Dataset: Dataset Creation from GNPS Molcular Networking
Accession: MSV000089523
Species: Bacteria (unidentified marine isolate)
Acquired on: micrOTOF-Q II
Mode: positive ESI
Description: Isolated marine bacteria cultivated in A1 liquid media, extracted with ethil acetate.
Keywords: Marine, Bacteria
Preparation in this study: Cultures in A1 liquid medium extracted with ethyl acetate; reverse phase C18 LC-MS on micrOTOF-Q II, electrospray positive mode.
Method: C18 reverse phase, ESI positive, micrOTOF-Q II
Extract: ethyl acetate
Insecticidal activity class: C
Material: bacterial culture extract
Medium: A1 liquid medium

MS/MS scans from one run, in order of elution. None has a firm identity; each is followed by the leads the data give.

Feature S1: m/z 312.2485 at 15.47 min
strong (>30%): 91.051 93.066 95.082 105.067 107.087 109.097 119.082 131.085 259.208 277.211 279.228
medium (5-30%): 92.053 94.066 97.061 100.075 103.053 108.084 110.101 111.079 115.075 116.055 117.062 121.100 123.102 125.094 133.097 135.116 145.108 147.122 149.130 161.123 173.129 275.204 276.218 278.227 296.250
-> Precursor loses H2O + NH3 to 277.211. By mass alone: 94.066 C6H8N+. Formula: undetermined. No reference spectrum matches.

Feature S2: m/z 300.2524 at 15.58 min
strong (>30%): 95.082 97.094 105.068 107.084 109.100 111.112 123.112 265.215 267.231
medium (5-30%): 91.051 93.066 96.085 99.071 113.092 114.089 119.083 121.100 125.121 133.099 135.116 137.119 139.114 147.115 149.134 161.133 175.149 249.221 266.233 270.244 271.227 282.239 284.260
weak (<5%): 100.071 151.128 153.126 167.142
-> Precursor loses H2O + NH3 to 265.215. Tentative composition C17H34NO3+. This ion alone may not settle the call.

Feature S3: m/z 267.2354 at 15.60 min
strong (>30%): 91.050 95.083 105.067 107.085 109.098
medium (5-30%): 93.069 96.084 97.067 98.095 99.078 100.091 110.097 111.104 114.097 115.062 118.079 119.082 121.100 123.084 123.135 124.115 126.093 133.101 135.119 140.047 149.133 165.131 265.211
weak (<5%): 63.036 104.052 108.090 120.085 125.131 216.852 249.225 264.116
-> By mass alone: 149.133 C11H17+. Formula: undetermined. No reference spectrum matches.
